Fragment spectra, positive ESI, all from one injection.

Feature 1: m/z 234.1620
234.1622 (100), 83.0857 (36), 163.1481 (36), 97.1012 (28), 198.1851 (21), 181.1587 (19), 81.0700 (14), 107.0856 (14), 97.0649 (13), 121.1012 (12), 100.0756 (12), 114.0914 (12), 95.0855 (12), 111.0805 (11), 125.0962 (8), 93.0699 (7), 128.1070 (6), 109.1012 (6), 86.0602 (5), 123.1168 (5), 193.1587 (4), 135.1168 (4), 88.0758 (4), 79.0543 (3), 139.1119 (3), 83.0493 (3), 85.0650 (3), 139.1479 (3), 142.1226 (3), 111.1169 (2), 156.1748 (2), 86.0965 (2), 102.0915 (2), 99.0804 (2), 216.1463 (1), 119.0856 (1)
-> Mass differences fit HCl to 198.1851. [M+H]+ of C12H24ClNO; a weak lead is 12-chlorododecanamide, NC(=O)CCCCCCCCCCCCl or something close to it. Confidence 0.68. Observed at 591 s.
Possible structures for C12H24ClNO [M+H]+ (probability): 12-chlorododecanamide, NC(=O)CCCCCCCCCCCCl: 0.68; other: 0.32

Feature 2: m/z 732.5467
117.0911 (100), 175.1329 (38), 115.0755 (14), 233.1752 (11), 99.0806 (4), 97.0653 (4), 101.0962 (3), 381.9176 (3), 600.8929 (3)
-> [M+NH4]+ of C36H74O13, probably PPG (12), CC(O)COC(C)COC(C)COC(C)COC(C)COC(C)COC(C)COC(C)COC(C)COC(C)COC(C)COC(C)CO. Confidence 0.88. Observed at 594 s.
Possible structures for C36H74O13 [M+NH4]+ (probability): PPG (12), CC(O)COC(C)COC(C)COC(C)COC(C)COC(C)COC(C)COC(C)COC(C)COC(C)COC(C)COC(C)CO: 0.88; other: 0.12

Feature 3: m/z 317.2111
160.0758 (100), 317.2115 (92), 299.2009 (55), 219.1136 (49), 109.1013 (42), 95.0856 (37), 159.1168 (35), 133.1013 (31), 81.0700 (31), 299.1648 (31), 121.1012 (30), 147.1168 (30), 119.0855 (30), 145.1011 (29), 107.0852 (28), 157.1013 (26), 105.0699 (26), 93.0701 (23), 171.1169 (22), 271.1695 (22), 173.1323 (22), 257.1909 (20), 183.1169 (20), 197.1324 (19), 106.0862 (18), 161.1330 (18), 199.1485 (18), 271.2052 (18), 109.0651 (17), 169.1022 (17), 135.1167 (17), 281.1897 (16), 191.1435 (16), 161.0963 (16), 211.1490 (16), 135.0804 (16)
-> Mass differences fit H2O to 299.2009, CH2O2 to 271.2052, C2H6O to 271.1695, C2H4O2 to 257.1909. The ion is C20H29O3+. Confidence 1.00. Observed at 595 s.

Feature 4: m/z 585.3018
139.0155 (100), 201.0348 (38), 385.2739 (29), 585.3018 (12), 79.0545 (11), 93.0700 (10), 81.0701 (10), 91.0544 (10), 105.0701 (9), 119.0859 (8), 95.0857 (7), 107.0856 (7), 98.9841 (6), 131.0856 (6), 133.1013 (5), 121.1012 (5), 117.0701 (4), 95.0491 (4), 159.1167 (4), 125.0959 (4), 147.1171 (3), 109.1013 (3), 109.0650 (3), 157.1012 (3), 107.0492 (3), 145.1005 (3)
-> Low-mass fragments fit 105.0701 C8H9+, 93.0700 C7H9+, 91.0544 C7H7+, 81.0701 C6H9+, 79.0545 C6H7+. Formula: undetermined. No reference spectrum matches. Observed at 598 s.

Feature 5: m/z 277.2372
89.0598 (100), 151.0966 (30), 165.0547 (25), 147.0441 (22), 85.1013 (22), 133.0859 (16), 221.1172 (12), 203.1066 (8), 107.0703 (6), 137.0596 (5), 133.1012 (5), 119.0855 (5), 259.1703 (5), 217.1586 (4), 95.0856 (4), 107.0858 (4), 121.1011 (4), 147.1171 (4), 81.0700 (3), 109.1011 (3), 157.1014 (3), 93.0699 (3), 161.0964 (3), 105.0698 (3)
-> [M+H]+ of C15H32O4; best candidate, uncertain: 2-[2-(2-nonoxyethoxy)ethoxy]ethanol, CCCCCCCCCOCCOCCOCCO. Confidence 0.59. Observed at 603 s.
Possible structures for C15H32O4 [M+H]+ (probability): 2-[2-(2-nonoxyethoxy)ethoxy]ethanol, CCCCCCCCCOCCOCCOCCO: 0.59; other: 0.41

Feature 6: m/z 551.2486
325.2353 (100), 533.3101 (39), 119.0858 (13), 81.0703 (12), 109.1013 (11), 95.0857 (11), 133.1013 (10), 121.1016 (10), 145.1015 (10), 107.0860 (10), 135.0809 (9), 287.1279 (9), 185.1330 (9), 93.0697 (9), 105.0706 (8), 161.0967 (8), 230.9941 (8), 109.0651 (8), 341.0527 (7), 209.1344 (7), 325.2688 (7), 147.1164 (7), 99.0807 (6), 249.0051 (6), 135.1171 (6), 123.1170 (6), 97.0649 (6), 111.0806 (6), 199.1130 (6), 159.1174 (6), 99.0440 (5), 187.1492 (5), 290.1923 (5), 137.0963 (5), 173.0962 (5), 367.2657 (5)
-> A weak lead: SQMG 14:0, C23H44O11S, [M+Na]+. This ion alone may not settle the call. Confidence 0.57. Observed at 586 s.

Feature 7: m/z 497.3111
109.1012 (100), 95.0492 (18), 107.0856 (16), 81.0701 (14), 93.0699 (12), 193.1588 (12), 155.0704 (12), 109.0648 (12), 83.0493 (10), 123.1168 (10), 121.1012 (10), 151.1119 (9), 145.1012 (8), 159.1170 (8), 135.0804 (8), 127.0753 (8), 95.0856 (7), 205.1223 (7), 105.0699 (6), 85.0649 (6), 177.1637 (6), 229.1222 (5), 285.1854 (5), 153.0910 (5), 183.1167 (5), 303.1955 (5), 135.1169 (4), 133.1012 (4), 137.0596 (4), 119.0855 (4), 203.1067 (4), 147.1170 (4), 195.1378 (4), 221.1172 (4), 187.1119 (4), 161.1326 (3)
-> Ion C27H45O8+, likely [M+H]+ of C27H44O8; structure open. Confidence 0.85. Observed at 581 s.

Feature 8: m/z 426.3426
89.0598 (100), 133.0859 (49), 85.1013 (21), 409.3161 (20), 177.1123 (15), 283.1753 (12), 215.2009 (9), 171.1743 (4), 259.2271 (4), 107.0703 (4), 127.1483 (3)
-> Mass differences fit NH3 to 409.3161. [M+NH4]+ of C21H44O7; best candidate, uncertain: CCCCCCCCCOCCOCCOCCOCCOCCOCCO. Confidence 0.66. Observed at 603 s.
Possible structures for C21H44O7 [M+NH4]+ (probability): CCCCCCCCCOCCOCCOCCOCCOCCOCCO: 0.66; other: 0.34

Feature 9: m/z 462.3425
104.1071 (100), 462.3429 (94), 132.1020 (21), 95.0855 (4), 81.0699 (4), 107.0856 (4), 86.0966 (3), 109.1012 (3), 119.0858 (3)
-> [M+H]+ of C24H47NO7; a weak lead is LDGCC 14:0, CCCCCCCCCCCCCC(=O)OCC(O)COC(OCC[N+](C)(C)C)C(=O)[O-] or something close to it. Confidence 0.65. Observed at 595 s.
Possible structures for C24H47NO7 [M+H]+ (probability): LDGCC 14:0, CCCCCCCCCCCCCC(=O)OCC(O)COC(OCC[N+](C)(C)C)C(=O)[O-]: 0.44; other: 0.56

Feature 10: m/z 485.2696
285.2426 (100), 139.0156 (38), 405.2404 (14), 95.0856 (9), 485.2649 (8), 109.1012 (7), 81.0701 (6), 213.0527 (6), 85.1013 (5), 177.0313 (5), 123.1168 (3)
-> Low-mass fragments fit 109.1012 C8H13+, 95.0856 C7H11+, 81.0701 C6H9+. Formula: undetermined. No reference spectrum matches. Observed at 583 s.

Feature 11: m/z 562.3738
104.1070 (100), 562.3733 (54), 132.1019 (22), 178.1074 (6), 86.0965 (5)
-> [M+H]+ of C32H51NO7; a weak lead is LDGCC 22:6, CCC=CCC=CCC=CCC=CCC=CCC=CCCC(=O)OCC(O)COC(OCC[N+](C)(C)C)C(=O)[O-] or something close to it. Confidence 0.66. Observed at 602 s.
Possible structures for C32H51NO7 [M+H]+ (probability): LDGCC 22:6, CCC=CCC=CCC=CCC=CCC=CCC=CCCC(=O)OCC(O)COC(OCC[N+](C)(C)C)C(=O)[O-]: 0.66; CCC=CCC=CCC=CCC=CCC=CCC=CCCC(=O)OC(CO)COC(OCC[N+](C)(C)C)C(=O)[O-] (in silico): 0.03; other: 0.31

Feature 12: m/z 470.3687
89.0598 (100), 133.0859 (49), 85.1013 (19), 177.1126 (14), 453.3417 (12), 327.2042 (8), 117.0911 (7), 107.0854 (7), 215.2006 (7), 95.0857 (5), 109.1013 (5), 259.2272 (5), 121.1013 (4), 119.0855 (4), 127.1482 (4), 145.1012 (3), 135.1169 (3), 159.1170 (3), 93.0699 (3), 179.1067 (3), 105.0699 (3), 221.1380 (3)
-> Mass differences fit NH3 to 453.3417. [M+NH4]+ of C23H48O8; best candidate, uncertain: CCCCCCCCCOCCOCCOCCOCCOCCOCCOCCO. Confidence 0.60. Observed at 603 s.
Possible structures for C23H48O8 [M+NH4]+ (probability): CCCCCCCCCOCCOCCOCCOCCOCCOCCOCCO: 0.60; other: 0.40

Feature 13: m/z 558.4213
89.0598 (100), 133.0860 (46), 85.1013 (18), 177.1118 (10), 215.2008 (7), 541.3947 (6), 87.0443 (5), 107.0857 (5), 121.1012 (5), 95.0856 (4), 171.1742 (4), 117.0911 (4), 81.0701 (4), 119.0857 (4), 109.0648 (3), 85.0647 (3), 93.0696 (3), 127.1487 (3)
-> [M+NH4]+ of C27H56O10; best candidate, uncertain: CCCCCCCCCOCCOCCOCCOCCOCCOCCOCCOCCOCCO. Confidence 0.67. Observed at 602 s.
Possible structures for C27H56O10 [M+NH4]+ (probability): CCCCCCCCCOCCOCCOCCOCCOCCOCCOCCOCCOCCO: 0.67; other: 0.33

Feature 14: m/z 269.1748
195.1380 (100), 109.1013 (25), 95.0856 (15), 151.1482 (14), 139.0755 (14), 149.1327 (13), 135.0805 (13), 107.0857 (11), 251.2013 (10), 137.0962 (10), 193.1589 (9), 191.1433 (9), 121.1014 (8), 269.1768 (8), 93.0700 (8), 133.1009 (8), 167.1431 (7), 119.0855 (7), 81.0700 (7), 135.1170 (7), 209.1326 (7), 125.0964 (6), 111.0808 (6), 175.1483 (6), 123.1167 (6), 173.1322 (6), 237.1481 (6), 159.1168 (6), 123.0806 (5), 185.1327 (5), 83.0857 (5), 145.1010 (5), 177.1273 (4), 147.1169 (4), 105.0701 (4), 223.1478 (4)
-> Ion C15H25O4+, likely [M+H]+ of C15H24O4; structure open. Confidence 0.89. Observed at 590 s.

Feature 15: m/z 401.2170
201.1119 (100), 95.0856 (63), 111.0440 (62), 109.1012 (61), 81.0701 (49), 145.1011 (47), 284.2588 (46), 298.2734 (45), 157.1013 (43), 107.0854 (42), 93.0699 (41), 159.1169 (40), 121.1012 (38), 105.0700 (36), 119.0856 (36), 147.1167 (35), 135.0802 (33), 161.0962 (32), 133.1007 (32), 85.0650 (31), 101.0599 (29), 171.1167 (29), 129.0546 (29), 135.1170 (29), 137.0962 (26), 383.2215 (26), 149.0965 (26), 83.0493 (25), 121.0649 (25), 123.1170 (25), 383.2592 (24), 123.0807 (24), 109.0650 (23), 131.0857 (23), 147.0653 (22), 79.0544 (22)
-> The ion is C20H33O8+. This scan alone may not settle the call. Confidence 0.98. Observed at 588 s.

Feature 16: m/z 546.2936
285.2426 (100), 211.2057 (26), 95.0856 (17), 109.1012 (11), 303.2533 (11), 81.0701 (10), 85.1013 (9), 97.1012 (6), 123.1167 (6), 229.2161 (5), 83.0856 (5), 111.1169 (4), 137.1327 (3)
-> A weak lead: SQMG 14:0, C23H44O11S, [M+NH4]+. Confidence 0.67. Observed at 585 s.

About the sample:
Source given for the study: environmental samples
Instrument: Q Exactive
Material: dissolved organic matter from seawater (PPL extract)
Extract: solid phase extraction (PPL), methanol
Method: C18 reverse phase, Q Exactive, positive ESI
Title: Lab ETNP 2017 and 2018
